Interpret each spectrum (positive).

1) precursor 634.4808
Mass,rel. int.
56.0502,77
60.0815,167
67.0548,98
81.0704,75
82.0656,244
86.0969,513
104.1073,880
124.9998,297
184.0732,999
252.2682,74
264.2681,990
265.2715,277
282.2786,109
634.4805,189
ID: Assigned ions: 264.2681 C18H34N+, 184.0732 C5H15NO4P+. Ion C34H69NO7P+, likely [M+H]+ of C34H68NO7P; structure open. Confidence 0.76. Retention time: 3.5 min.

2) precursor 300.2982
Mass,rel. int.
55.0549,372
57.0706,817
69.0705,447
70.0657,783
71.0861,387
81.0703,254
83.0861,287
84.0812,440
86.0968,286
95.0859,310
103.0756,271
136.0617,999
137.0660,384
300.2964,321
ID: Fragments with one fitting formula: 84.0812 C5H10N+, 71.0861 C5H11+, 70.0657 C4H8N+, 69.0705 C5H9+, 57.0706 C4H9+. Commonly read as 84.0812 (lysine or pipecolate immonium), 70.0657 (proline immonium), though other structures fit. No confident formula. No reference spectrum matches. Retention time: 1.8 min.

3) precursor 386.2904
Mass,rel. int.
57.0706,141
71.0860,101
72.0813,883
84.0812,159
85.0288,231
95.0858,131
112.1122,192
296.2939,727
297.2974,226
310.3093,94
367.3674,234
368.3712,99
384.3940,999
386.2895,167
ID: Main product ions: 112.1122 C7H14N+, 85.0288 C4H5O2+, 84.0812 C5H10N+, 72.0813 C4H10N+. Ion formula probably C21H40NO5+. Retention time: 2.7 min.

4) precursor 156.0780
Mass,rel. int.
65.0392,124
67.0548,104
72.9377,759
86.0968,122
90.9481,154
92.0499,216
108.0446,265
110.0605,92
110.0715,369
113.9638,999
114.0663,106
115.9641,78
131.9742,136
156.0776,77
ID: Mass differences fit CH2O2 to 110.0715. Fragments with one fitting formula: 114.0663 C4H8N3O+, 110.0715 C5H8N3+, 108.0446 C6H6NO+, 92.0499 C6H6N+, 65.0392 C5H5+. Commonly read as 110.0715 (histidine immonium), though other structures fit. No confident formula. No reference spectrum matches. Retention time: 2.4 min.

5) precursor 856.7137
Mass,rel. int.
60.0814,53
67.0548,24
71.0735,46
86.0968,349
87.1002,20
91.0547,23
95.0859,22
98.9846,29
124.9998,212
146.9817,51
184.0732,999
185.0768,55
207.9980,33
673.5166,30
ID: Main product ions: 184.0732 C5H15NO4P+, 124.9998 C2H6O4P+, 86.0968 C5H12N+, 60.0814 C3H10N+. Ion C50H99NO7P+, likely [M+H]+ of C50H98NO7P; structure open. Likely class: Glycerophospholipids. Confidence 0.84. Retention time: 4.5 min.

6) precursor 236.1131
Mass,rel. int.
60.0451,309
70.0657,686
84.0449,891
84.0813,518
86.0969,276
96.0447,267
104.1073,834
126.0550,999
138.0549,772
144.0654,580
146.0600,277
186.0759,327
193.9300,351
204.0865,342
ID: Mass differences fit CH4O to 204.0865. Peaks explained: 138.0549 C7H8NO2+, 126.0550 C6H8NO2+, 104.1073 C5H14NO+, 84.0449 C4H6NO+. [M+H]+ of C9H17NO6; a weak lead is Methyl 2-acetamido-2-deoxy-glucopyranoside, COC1OC(CO)C(O)C(O)C1NC(C)=O or something close to it. Likely class: Organooxygen compounds. Confidence 0.66. Retention time: 0.4 min.
Chance of each structure for C9H17NO6 [M+H]+: 0.20 Methyl 2-acetamido-2-deoxy-glucopyranoside, COC1OC(CO)C(O)C(O)C1NC(C)=O; 0.03 COC1C(O)C(CO)OC(O)C1NC(C)=O; 0.77 not listed

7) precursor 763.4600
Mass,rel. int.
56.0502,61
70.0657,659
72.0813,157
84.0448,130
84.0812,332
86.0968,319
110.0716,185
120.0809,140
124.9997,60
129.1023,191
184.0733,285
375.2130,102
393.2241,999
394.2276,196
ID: Fragments with one fitting formula: 110.0716 C5H8N3+, 86.0968 C5H12N+, 84.0812 C5H10N+, 72.0813 C4H10N+, 70.0657 C4H8N+. Commonly read as 110.0716 (histidine immonium), 84.0812 (lysine or pipecolate immonium), 70.0657 (proline immonium), though other structures fit. No confident formula. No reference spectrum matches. Retention time: 2.5 min.

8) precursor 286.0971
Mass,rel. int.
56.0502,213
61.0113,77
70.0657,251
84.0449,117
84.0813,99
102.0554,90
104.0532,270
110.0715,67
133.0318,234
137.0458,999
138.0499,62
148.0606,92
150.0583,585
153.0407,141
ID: Fragments with one fitting formula: 102.0554 C4H8NO2+, 84.0813 C5H10N+, 84.0449 C4H6NO+, 70.0657 C4H8N+, 56.0502 C3H6N+. Commonly read as 70.0657 (proline immonium), though other structures fit. Candidate ion formulas, none certain: C10H16N5O3S+, score 0.33. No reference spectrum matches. Retention time: 0.4 min.

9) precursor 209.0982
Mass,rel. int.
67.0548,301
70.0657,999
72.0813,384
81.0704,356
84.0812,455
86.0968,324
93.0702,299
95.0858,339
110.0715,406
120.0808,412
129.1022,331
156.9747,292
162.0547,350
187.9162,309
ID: Fragments with one fitting formula: 95.0858 C7H11+, 93.0702 C7H9+, 81.0704 C6H9+, 67.0548 C5H7+. No confident formula. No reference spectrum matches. Retention time: 0.8 min.

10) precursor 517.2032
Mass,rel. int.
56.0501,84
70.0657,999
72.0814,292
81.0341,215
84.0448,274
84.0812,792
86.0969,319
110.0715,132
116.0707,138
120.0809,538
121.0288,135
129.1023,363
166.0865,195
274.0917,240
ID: Candidate ion formulas, none certain: C22H33N2O12+, score 0.74. Under C22H33N2O12+: fragments: 120.0809 C8H10N+, 84.0812 C5H10N+, 70.0657 C4H8N+. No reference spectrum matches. Retention time: 0.6 min.

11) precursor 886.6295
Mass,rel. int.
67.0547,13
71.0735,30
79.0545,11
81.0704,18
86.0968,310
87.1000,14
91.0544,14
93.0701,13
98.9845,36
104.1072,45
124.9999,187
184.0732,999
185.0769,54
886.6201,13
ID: Peaks explained: 104.1072 C5H14NO+, 86.0968 C5H12N+. Ion formula probably C50H90NNaO8P+. Confidence 0.67. Retention time: 4.1 min.

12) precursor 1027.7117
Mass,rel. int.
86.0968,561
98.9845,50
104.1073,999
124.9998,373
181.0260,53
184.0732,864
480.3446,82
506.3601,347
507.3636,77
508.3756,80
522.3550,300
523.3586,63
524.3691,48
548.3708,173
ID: Fragments with one fitting formula: 104.1073 C5H14NO+, 86.0968 C5H12N+. Commonly read as 104.1073 (choline), though other structures fit. No confident formula. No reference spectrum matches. Retention time: 3.0 min.

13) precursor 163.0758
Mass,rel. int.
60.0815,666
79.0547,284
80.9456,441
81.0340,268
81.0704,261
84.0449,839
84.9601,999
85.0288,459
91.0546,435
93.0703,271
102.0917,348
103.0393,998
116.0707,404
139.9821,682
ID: Mass differences fit C6H6 to 85.0288. Ion formula probably C10H11O2+. This spectrum alone may not be enough to confirm it. Some main peaks are unassigned, so the spectrum may be mixed. Retention time: 1.8 min.

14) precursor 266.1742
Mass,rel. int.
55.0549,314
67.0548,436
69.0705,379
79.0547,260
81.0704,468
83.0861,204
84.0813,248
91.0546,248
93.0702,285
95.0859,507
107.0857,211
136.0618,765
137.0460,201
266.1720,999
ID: Ion formula probably C13H25NNaO3+. This ion alone may not settle the call. Confidence 0.82. Retention time: 2.4 min.

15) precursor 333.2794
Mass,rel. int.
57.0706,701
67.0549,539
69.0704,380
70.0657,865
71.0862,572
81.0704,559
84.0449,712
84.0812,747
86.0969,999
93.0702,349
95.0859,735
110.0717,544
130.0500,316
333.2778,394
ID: Fragments with one fitting formula: 95.0859 C7H11+, 86.0969 C5H12N+, 84.0812 C5H10N+, 84.0449 C4H6NO+, 70.0657 C4H8N+. Commonly read as 86.0969 (leucine or isoleucine immonium), 84.0812 (lysine or pipecolate immonium), 84.0449 (glutamate or glutamine fragment), though other structures fit. No confident formula. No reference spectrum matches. Retention time: 1.7 min.

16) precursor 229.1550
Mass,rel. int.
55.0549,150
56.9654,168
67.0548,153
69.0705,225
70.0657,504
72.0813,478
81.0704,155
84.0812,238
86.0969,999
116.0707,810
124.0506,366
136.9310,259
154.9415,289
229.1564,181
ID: Fragments: 116.0707 C5H10NO2+, 86.0969 C5H12N+, 84.0812 C5H10N+, 72.0813 C4H10N+, 70.0657 C4H8N+, 69.0705 C5H9+. Ion C11H21N2O3+, likely [M+H]+ of C11H20N2O3; structure open. Confidence 0.73. Retention time: 1.7 min.
Chance of each structure for C11H20N2O3 [M+H]+: 0.22 Leucylproline, CC(C)CC(N)C(=O)N1CCCC1C(=O)O; 0.03 CC=C(NC(=O)C(N)CC(C)C)C(=O)OC (in silico); 0.75 not listed

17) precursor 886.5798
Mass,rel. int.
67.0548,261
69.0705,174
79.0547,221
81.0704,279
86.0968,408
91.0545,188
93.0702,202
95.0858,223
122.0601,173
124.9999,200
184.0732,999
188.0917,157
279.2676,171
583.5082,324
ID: Ion formula probably C47H85NO12P+. This ion alone may not settle the call. Confidence 0.73. Retention time: 3.8 min.

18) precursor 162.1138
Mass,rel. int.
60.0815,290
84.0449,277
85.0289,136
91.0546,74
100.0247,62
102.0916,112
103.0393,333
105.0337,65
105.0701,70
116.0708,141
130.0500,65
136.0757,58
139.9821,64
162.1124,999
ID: Mass differences fit C3H9N to 103.0393, C2H4O2 to 102.0916. Fragments with one fitting formula: 116.0708 C5H10NO2+, 103.0393 C4H7O3+, 102.0916 C5H12NO+, 91.0546 C7H7+, 60.0815 C3H10N+. Commonly read as 91.0546 (benzyl or tropylium), though other structures fit. No confident formula. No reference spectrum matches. Retention time: 2.4 min.

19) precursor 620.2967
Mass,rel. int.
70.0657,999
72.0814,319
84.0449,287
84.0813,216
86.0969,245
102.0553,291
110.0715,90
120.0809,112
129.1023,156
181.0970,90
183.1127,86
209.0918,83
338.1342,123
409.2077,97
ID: Fragments with one fitting formula: 102.0553 C4H8NO2+, 86.0969 C5H12N+, 84.0449 C4H6NO+, 72.0814 C4H10N+, 70.0657 C4H8N+. Commonly read as 86.0969 (leucine or isoleucine immonium), 84.0449 (glutamate or glutamine fragment), 70.0657 (proline immonium), though other structures fit. No confident formula. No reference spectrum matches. Retention time: 2.3 min.

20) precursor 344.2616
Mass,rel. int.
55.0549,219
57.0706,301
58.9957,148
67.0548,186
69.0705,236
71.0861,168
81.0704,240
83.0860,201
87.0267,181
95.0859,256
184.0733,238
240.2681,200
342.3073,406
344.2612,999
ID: Fragments with one fitting formula: 95.0859 C7H11+, 81.0704 C6H9+, 69.0705 C5H9+, 57.0706 C4H9+, 55.0549 C4H7+. No confident formula. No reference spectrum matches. Retention time: 3.1 min.

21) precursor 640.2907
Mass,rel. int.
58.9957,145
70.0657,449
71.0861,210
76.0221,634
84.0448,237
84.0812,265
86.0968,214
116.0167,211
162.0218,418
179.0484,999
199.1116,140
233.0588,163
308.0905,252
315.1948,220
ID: Main product ions: 179.0484 C5H11N2O3S+, 162.0218 C5H8NO3S+, 76.0221 C2H6NS+, 70.0657 C4H8N+. Ion formula probably C30H46N3O10S+. Confidence 0.85. Retention time: 2.5 min.

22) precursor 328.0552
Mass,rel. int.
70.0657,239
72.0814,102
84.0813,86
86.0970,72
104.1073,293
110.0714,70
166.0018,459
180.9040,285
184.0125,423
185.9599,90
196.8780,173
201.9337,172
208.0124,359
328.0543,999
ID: Mass differences fit C6H10O5 to 166.0018. Fragments with one fitting formula: 104.1073 C5H14NO+, 86.0970 C5H12N+, 84.0813 C5H10N+, 72.0814 C4H10N+, 70.0657 C4H8N+. Commonly read as 104.1073 (choline), 84.0813 (lysine or pipecolate immonium), 70.0657 (proline immonium), though other structures fit. No confident formula. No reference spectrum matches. Retention time: 0.3 min.

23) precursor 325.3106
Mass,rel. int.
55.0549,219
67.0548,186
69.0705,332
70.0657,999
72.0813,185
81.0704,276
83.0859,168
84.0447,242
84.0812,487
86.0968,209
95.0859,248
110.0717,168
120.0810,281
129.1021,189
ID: Fragments with one fitting formula: 120.0810 C8H10N+, 84.0812 C5H10N+, 81.0704 C6H9+, 70.0657 C4H8N+, 69.0705 C5H9+. Commonly read as 120.0810 (phenylalanine immonium), 84.0812 (lysine or pipecolate immonium), 70.0657 (proline immonium), though other structures fit. No confident formula. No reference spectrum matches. Retention time: 1.7 min.

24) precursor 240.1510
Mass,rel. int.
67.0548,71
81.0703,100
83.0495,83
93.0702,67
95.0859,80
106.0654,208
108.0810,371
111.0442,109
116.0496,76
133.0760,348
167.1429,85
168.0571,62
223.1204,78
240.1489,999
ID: Ion formula probably C15H18N3+. This spectrum alone may not be enough to confirm it. Confidence 0.63. Retention time: 2.4 min.
Chance of each structure for C15H17N3 [M+H]+: 0.51 Ditolylguanidine, Cc1ccccc1N=C(N)Nc1ccccc1C; 0.49 not listed

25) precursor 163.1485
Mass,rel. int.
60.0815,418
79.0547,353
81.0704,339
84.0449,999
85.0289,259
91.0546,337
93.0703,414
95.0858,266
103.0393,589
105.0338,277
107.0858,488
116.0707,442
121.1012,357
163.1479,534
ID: Mass differences fit C3H6 to 121.1012, C4H8 to 107.0858, C5H8 to 95.0858. Peaks explained: 107.0858 C8H11+, 93.0703 C7H9+. Ion formula probably C12H19+. Retention time: 2.6 min.

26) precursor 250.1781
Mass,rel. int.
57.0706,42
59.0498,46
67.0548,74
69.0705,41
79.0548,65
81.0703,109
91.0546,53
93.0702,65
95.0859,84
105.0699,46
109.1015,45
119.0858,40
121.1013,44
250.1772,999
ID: Ion C13H25NNaO2+, likely [M+Na]+ of C13H25NO2; structure open. This ion alone may not settle the call. Confidence 0.80. Retention time: 2.7 min.

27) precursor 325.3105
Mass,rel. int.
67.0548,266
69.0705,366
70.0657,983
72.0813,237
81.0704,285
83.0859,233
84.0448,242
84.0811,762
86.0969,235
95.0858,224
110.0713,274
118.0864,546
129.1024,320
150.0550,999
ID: Fragments with one fitting formula: 118.0864 C5H12NO2+, 84.0811 C5H10N+, 81.0704 C6H9+, 70.0657 C4H8N+, 69.0705 C5H9+. Commonly read as 84.0811 (lysine or pipecolate immonium), 70.0657 (proline immonium), though other structures fit. No confident formula. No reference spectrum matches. Retention time: 1.2 min.

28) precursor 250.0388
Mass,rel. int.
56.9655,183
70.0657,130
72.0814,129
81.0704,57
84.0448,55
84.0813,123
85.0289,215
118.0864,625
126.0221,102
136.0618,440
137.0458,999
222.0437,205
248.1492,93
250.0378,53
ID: Mass differences fit CO to 222.0437. Fragments with one fitting formula: 85.0289 C4H5O2+, 84.0813 C5H10N+, 81.0704 C6H9+, 72.0814 C4H10N+, 70.0657 C4H8N+. No confident formula. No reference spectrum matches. Retention time: 0.7 min.

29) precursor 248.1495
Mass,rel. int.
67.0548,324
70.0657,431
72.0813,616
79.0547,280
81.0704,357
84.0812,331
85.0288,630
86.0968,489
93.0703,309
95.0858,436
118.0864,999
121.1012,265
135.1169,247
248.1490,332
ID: Mass differences fit C6H10O5 to 86.0968. Peaks explained: 118.0864 C5H12NO2+, 95.0858 C7H11+, 86.0968 C5H12N+, 85.0288 C4H5O2+, 72.0813 C4H10N+, 70.0657 C4H8N+. Ion formula probably C11H22NO5+. Confidence 0.88. Retention time: 0.9 min.

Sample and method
Source: Mus musculus
Mass spectrometer: Q Exactive Plus
Preparation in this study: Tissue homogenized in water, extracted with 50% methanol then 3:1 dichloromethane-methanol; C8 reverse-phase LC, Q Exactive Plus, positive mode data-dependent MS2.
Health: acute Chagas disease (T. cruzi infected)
Material: large intestine tissue
Intestine segment position: C
Time: 10 days of treatment
Treatment: benznidazole
Project: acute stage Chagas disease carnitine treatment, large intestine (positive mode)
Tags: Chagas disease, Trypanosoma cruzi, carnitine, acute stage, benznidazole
